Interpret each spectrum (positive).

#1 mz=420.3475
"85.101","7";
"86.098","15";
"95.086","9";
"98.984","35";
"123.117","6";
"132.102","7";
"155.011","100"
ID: Tentative composition C26H46NO3+. Much of the strong signal is not assigned to this ion. RT 8.4 min.

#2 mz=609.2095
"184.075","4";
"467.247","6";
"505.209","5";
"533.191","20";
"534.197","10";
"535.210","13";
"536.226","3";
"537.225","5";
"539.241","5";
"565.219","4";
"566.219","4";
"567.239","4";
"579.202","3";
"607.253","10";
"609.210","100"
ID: Precursor loses CO2 to 565.219, C2H2O3 to 535.210. No formula scored well. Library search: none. RT 8.8 min.

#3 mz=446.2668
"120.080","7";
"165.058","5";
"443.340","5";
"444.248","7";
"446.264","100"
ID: Ion formula C27H37NNaO3+; adduct and structure open. This ion alone may not settle the call. RT 7.6 min.

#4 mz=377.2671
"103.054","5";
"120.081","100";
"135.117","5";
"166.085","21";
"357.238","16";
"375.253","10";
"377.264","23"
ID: By mass alone: 135.117 C10H15+, 120.081 C8H10N+, 103.054 C8H7+. Commonly read as 120.081 (phenylalanine immonium), though other structures fit. No formula scored well. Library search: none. RT 7.7 min.

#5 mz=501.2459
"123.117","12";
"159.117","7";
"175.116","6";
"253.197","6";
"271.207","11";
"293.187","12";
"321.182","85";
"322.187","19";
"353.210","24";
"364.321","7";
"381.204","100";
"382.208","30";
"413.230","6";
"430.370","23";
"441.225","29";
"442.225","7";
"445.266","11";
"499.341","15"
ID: C26H38NaO8+; most likely C26H38O8 as [M+Na]+. No structure assigned. RT 7.7 min.
Annotated peaks: m/z 441.225 C24H34NaO6+ (loss of C2H4O2) | m/z 413.230 C23H34NaO5+ (loss of C3H4O3) | m/z 381.204 C22H30NaO4+ | m/z 321.182 C20H26NaO2+ | m/z 293.187 C19H26NaO+ | m/z 271.207 C19H27O+ | m/z 159.117 C12H15+ | m/z 123.117 C9H15+

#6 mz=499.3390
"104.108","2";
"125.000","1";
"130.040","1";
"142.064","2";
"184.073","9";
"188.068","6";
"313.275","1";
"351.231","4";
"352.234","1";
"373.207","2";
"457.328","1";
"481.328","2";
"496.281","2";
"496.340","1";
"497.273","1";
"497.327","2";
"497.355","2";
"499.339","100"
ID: Precursor loses H2O to 481.328. No formula scored well. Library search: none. RT 8.1 min.

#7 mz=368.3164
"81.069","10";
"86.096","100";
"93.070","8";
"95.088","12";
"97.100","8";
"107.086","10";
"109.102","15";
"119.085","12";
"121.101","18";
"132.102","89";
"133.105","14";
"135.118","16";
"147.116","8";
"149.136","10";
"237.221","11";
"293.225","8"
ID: Probably FA 16:1 amide of leucine, C22H41NO3, as [M+H]+. RT 8.0 min.
Annotated peaks: m/z 237.221 C16H29O+ | m/z 147.116 C11H15+ | m/z 135.118 C10H15+ | m/z 132.102 C6H14NO2+ | m/z 121.101 C9H13+ | m/z 119.085 C9H11+ | m/z 109.102 C8H13+ | m/z 107.086 C8H11+ | m/z 93.070 C7H9+ | m/z 86.096 C5H12N+ | m/z 81.069 C6H9+

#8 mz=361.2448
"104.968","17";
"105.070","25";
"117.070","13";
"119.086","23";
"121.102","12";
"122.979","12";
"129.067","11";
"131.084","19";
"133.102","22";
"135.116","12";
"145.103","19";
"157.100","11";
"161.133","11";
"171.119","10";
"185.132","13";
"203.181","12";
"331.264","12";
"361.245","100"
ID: By mass alone: 133.102 C10H13+, 121.102 C9H13+, 119.086 C9H11+, 117.070 C9H9+, 105.070 C8H9+. No formula scored well. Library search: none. RT 7.3 min.

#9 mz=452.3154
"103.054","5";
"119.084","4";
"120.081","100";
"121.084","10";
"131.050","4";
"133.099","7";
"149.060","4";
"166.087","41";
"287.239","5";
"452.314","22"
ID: Probably FA 20:4 amide of phenylalanine, C29H41NO3, as [M+H]+. RT 8.1 min.
Annotated peaks: m/z 452.314 C29H42NO3+ (precursor) | m/z 166.087 C9H12NO2+ | m/z 149.060 C9H9O2+ | m/z 131.050 C9H7O+ | m/z 120.081 C8H10N+ | m/z 103.054 C8H7+

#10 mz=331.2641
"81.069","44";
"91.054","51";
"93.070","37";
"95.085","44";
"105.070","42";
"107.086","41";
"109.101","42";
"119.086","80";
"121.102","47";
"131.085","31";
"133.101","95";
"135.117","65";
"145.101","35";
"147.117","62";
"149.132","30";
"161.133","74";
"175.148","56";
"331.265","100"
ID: A weak lead: FA 22:4;O, C22H36O3, [M+H-H2O]+. RT 8.2 min.
Annotated peaks: m/z 331.265 C22H35O2+ (precursor) | m/z 175.148 C13H19+ | m/z 161.133 C12H17+ | m/z 149.132 C11H17+ | m/z 147.117 C11H15+ | m/z 145.101 C11H13+ | m/z 135.117 C10H15+ | m/z 133.101 C10H13+ | m/z 131.085 C10H11+ | m/z 121.102 C9H13+ | m/z 119.086 C9H11+ | m/z 109.101 C8H13+ | m/z 107.086 C8H11+ | m/z 105.070 C8H9+ | m/z 95.085 C7H11+ | m/z 93.070 C7H9+ | m/z 91.054 C7H7+ | m/z 81.069 C6H9+

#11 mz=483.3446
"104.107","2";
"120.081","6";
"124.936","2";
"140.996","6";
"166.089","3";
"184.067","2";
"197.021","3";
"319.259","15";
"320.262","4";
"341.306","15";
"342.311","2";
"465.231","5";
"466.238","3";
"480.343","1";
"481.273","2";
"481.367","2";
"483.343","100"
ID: By mass alone: 120.081 C8H10N+, 104.107 C5H14NO+. Commonly read as 120.081 (phenylalanine immonium), though other structures fit. No formula scored well. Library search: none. RT 8.7 min.

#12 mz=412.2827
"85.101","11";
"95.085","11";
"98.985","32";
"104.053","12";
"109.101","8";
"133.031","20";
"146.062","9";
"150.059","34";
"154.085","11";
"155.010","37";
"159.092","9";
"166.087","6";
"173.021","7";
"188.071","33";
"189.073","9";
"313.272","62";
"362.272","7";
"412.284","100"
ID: Ion formula C24H39NNaO3+; adduct and structure open. This ion alone may not settle the call. RT 7.5 min.

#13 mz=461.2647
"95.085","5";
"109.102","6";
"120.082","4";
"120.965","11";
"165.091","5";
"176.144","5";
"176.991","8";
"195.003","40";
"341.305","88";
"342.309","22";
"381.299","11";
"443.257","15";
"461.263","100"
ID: Ion formula C21H43NaO7P+; adduct and structure open. RT 8.4 min.

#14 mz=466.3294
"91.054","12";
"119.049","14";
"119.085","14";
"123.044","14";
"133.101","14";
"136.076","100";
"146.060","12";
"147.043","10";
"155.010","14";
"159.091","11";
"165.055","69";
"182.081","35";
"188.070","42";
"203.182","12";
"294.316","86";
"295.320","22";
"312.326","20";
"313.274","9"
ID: C23H49NO6P+; most likely C23H48NO6P as [M+H]+. No structure assigned. RT 7.3 min.
Annotated peaks: m/z 313.274 C19H37O3+ | m/z 312.326 C20H42NO+ | m/z 294.316 C20H40N+ | m/z 182.081 C9H12NO3+ | m/z 165.055 C9H9O3+ | m/z 155.010 C3H8O5P+ | m/z 147.043 C9H7O2+ | m/z 146.060 C9H8NO+ | m/z 136.076 C8H10NO+ | m/z 133.101 C10H13+ | m/z 123.044 C7H7O2+ | m/z 119.085 C9H11+ | m/z 119.049 C8H7O+ | m/z 91.054 C7H7+

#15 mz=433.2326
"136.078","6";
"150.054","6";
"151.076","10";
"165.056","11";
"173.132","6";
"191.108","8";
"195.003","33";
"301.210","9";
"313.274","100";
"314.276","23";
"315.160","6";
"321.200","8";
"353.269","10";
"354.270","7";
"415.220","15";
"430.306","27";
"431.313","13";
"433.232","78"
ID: Ion formula C19H39NaO7P+; adduct and structure open. RT 7.4 min.

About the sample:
Organism or sample type: Kyphosus
Acquired on: maXis
Material: gut digesta
Method: polar C18, ESI positive, DDA, maXis HD
Extract: 50% MeOH/H2O
Gut section: midgut
Dataset: Fishgut Samples from Kona June 2019
